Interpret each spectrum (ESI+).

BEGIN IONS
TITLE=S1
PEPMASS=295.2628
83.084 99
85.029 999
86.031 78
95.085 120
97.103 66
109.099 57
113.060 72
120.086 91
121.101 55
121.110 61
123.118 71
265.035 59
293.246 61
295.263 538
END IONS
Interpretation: Best ion formula, uncertain: C19H35O2+. Estimated probability 0.84. tR 2.2 min.
Peak assignments: m/z 85.029 C4H5O2+; m/z 95.085 C7H11+; m/z 113.060 C6H9O2+; m/z 121.101 C9H13+; m/z 123.118 C9H15+; m/z 295.263 precursor

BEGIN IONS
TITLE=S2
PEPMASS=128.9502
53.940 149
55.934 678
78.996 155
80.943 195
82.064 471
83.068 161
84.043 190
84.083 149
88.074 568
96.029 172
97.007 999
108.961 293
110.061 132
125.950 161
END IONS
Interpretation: Best ion formula, uncertain: C2H3Cl2O2+. Some main peaks are unassigned, so the spectrum may be mixed. tR 2.0 min.

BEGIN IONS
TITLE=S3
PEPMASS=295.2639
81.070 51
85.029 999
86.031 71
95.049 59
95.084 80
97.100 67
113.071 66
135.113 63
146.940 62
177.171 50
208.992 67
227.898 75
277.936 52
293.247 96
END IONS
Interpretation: Best ion formula, uncertain: C19H35O2+. A better scan would help confirm this. Estimated probability 0.80. tR 2.3 min.
Peak assignments: m/z 81.070 C6H9+; m/z 85.029 C4H5O2+; m/z 95.049 C6H7O+

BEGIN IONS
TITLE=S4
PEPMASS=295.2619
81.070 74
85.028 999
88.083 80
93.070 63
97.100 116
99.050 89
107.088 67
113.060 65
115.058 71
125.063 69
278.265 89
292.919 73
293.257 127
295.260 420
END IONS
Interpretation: Best ion formula, uncertain: C19H35O2+. Estimated probability 0.87. tR 2.2 min.
Possible structures for C19H34O2 [M+H]+ (probability): Sterculic acid, CCCCCCCCC1=C(CCCCCCCC(=O)O)C1, p=0.10; 6-methyl-2-tridecyl-2,3-dihydropyran-4-one, CCCCCCCCCCCCCC1CC(=O)C=C(C)O1, p=0.06; not listed, p=0.84
Peak assignments: m/z 81.070 C6H9+; m/z 85.028 C4H5O2+; m/z 93.070 C7H9+; m/z 113.060 C6H9O2+; m/z 295.260 precursor

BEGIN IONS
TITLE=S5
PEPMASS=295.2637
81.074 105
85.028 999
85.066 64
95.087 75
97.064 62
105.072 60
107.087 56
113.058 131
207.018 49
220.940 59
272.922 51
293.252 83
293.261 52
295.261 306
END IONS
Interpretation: Best ion formula, uncertain: C19H35O2+. A better scan would help confirm this. Estimated probability 0.82. tR 2.1 min.
Peak assignments: m/z 85.028 C4H5O2+; m/z 97.064 C6H9O+; m/z 295.261 precursor

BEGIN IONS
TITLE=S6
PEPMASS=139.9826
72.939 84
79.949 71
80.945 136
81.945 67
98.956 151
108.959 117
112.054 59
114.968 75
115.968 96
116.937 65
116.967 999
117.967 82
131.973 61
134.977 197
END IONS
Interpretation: Reads as inorganic or metal-containing ion. Estimated probability 0.65. tR 2.3 min.

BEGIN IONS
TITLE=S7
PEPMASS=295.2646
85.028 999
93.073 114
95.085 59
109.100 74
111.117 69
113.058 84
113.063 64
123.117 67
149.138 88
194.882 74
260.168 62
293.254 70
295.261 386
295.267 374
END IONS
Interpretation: Ion formula C19H35O2+; adduct and structure open. A better scan would help confirm this. Estimated probability 0.91. tR 2.1 min.
Possible structures for C19H34O2 [M+H]+ (probability): 6-methyl-2-tridecyl-2,3-dihydropyran-4-one, CCCCCCCCCCCCCC1CC(=O)C=C(C)O1, p=0.05; CC1(C)CCCC2(C)C1CCC1(O)CC(CCO)CCC12, p=0.04; 2-tetradecyl-2,3-dihydropyran-6-one, CCCCCCCCCCCCCCC1CC=CC(=O)O1, p=0.03; not listed, p=0.88
Peak assignments: m/z 85.028 C4H5O2+; m/z 95.085 C7H11+; m/z 109.100 C8H13+; m/z 111.117 C8H15+; m/z 123.117 C9H15+

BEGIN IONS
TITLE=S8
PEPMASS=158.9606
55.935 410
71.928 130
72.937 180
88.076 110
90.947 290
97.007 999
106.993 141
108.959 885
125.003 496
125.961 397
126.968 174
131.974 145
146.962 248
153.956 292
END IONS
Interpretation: Reads as inorganic or metal-containing ion. Estimated probability 0.80. tR 1.9 min.

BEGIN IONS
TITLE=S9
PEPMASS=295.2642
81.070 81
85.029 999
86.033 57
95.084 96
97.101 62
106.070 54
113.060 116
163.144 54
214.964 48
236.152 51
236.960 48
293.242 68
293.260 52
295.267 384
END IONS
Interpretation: Best ion formula, uncertain: C19H35O2+. A better scan would help confirm this. Estimated probability 0.82. tR 2.3 min.
Possible structures for C19H34O2 [M+H]+ (probability): Sterculic acid, CCCCCCCCC1=C(CCCCCCCC(=O)O)C1, p=0.07; 6-methyl-2-tridecyl-2,3-dihydropyran-4-one, CCCCCCCCCCCCCC1CC(=O)C=C(C)O1, p=0.05; not listed, p=0.88
Peak assignments: m/z 81.070 C6H9+; m/z 85.029 C4H5O2+; m/z 97.101 C7H13+; m/z 113.060 C6H9O2+

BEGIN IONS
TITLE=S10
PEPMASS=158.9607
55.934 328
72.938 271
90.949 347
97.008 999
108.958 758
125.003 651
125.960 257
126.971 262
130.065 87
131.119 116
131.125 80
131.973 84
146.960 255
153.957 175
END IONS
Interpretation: Reads as inorganic or metal-containing ion. Estimated probability 0.80. tR 2.1 min.

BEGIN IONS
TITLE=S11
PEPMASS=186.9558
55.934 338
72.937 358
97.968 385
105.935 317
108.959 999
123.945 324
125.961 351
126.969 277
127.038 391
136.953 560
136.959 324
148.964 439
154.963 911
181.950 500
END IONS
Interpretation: Reads as inorganic or metal-containing ion. Estimated probability 0.65. tR 2.2 min.

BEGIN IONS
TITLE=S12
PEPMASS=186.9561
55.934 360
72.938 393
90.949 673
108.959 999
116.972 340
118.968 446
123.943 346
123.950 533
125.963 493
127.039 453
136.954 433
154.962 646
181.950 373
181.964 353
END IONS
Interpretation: Reads as inorganic or metal-containing ion. Estimated probability 0.65. tR 2.2 min.

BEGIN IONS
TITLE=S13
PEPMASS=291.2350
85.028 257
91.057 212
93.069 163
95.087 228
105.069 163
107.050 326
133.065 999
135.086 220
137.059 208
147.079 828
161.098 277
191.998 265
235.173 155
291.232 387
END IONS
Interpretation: Neutral losses: C4H8 to 235.173. By mass alone: 85.028 C4H5O2+. No formula scored well. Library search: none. tR 2.0 min.

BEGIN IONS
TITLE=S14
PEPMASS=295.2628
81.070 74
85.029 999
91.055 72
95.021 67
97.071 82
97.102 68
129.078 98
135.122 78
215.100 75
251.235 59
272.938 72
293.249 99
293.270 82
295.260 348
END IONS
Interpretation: Best ion formula, uncertain: C19H35O2+. Estimated probability 0.88. tR 2.1 min.
Possible structures for C19H34O2 [M+H]+ (probability): 6-methyl-2-tridecyl-2,3-dihydropyran-4-one, CCCCCCCCCCCCCC1CC(=O)C=C(C)O1, p=0.10; 2-methoxyoctadeca-9,12,15-trien-1-ol, CCC=CCC=CCC=CCCCCCCC(CO)OC, p=0.04; not listed, p=0.86
Peak assignments: m/z 81.070 C6H9+; m/z 85.029 C4H5O2+; m/z 91.055 C7H7+; m/z 97.102 C7H13+; m/z 295.260 precursor

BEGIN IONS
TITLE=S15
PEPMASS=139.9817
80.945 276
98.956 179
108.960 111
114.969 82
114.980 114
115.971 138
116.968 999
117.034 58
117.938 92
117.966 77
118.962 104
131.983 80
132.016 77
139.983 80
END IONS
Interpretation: Reads as inorganic or metal-containing ion. Estimated probability 0.65. tR 2.2 min.

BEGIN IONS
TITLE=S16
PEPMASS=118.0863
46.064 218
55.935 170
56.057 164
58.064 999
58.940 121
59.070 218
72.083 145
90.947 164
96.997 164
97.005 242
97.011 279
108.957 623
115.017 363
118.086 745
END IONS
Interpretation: Ion formula C5H12NO2+; adduct and structure open. Some main peaks are unassigned, so the spectrum may be mixed. tR 2.1 min.

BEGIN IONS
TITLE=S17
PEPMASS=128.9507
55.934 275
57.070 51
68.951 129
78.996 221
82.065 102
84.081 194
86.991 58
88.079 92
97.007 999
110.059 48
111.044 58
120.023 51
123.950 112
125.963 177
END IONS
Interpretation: No formula scored well. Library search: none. tR 2.3 min.

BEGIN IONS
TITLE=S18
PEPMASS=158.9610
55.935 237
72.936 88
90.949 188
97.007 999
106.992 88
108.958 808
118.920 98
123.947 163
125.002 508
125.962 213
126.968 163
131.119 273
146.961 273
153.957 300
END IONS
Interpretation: Reads as inorganic or metal-containing ion. Estimated probability 0.80. tR 1.9 min.

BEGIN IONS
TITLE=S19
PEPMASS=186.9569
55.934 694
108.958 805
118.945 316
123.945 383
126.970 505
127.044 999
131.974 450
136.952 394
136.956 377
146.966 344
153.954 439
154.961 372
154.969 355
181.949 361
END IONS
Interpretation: Reads as inorganic or metal-containing ion. Estimated probability 0.65. tR 2.2 min.

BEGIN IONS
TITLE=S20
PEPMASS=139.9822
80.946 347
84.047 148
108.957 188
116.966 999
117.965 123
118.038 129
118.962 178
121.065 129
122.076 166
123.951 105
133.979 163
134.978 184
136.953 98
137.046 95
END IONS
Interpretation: Reads as inorganic or metal-containing ion. Estimated probability 0.65. tR 2.0 min.

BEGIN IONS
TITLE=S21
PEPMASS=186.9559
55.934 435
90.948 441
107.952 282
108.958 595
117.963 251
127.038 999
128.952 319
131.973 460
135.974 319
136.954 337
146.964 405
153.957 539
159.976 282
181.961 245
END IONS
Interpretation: Reads as inorganic or metal-containing ion. Estimated probability 0.65. tR 1.9 min.

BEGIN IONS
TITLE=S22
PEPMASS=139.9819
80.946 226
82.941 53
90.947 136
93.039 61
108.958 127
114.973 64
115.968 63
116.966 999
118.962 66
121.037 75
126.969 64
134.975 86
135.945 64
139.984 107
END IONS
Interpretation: Reads as inorganic or metal-containing ion. Estimated probability 0.65. tR 2.0 min.

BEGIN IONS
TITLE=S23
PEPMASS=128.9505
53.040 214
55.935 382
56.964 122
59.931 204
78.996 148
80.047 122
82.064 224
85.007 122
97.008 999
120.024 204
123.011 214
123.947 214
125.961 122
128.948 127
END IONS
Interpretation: Best ion formula, uncertain: C2H3Cl2O2+. A better scan would help confirm this. Some main peaks are unassigned, so the spectrum may be mixed. tR 2.2 min.

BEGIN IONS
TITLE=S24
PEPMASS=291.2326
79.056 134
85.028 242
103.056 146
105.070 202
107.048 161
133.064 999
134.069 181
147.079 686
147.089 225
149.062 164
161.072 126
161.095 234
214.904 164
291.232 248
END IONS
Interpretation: By mass alone: 105.070 C8H9+, 85.028 C4H5O2+. No formula scored well. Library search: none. tR 2.2 min.

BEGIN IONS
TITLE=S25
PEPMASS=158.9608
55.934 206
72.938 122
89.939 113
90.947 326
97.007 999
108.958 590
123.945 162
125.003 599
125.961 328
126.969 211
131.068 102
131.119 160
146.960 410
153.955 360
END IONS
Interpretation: Reads as inorganic or metal-containing ion. Estimated probability 0.80. tR 2.1 min.

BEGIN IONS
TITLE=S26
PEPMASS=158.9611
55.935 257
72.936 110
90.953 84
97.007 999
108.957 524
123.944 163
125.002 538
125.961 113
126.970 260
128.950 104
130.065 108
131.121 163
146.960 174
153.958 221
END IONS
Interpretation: Reads as inorganic or metal-containing ion. Estimated probability 0.80. tR 2.1 min.

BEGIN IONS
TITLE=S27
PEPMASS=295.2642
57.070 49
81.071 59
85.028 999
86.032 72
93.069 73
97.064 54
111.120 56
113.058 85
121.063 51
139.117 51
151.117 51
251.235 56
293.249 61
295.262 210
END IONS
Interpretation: Best ion formula, uncertain: C19H35O2+. A better scan would help confirm this. Estimated probability 0.88. tR 2.1 min.
Possible structures for C19H34O2 [M+H]+ (probability): 6-methyl-2-tridecyl-2,3-dihydropyran-4-one, CCCCCCCCCCCCCC1CC(=O)C=C(C)O1, p=0.05; CC1(C)CCCC2(C)C1CCC1(O)CC(CCO)CCC12, p=0.04; 2-tetradecyl-2,3-dihydropyran-6-one, CCCCCCCCCCCCCCC1CC=CC(=O)O1, p=0.03; not listed, p=0.88
Peak assignments: m/z 57.070 C4H9+; m/z 85.028 C4H5O2+; m/z 93.069 C7H9+; m/z 97.064 C6H9O+; m/z 295.262 precursor

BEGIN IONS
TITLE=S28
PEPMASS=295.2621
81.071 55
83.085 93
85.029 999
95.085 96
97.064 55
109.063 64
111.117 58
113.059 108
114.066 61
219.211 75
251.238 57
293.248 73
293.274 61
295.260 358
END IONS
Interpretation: Tentatively 6-methyl-2-tridecyl-2,3-dihydropyran-4-one, CCCCCCCCCCCCCC1CC(=O)C=C(C)O1 or a related isomer (C19H34O2, [M+H]+). Estimated probability 0.51. tR 2.0 min.
Possible structures for C19H34O2 [M+H]+ (probability): 6-methyl-2-tridecyl-2,3-dihydropyran-4-one, CCCCCCCCCCCCCC1CC(=O)C=C(C)O1, p=0.37; not listed, p=0.63
Peak assignments: m/z 81.071 C6H9+; m/z 83.085 C6H11+; m/z 85.029 C4H5O2+; m/z 95.085 C7H11+; m/z 97.064 C6H9O+; m/z 111.117 C8H15+; m/z 113.059 C6H9O2+; m/z 219.211 C16H27+ loss of C3H8O2; m/z 295.260 precursor

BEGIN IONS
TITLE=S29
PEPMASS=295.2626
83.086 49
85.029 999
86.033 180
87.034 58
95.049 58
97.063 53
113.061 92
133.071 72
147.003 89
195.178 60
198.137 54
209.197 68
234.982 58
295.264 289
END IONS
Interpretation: Best ion formula, uncertain: C19H35O2+. Estimated probability 0.84. tR 2.0 min.
Peak assignments: m/z 83.086 C6H11+; m/z 85.029 C4H5O2+; m/z 95.049 C6H7O+

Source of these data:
Source: Dictyotales
Acquired on: UHPLC-ESI-MS qTof
Preparation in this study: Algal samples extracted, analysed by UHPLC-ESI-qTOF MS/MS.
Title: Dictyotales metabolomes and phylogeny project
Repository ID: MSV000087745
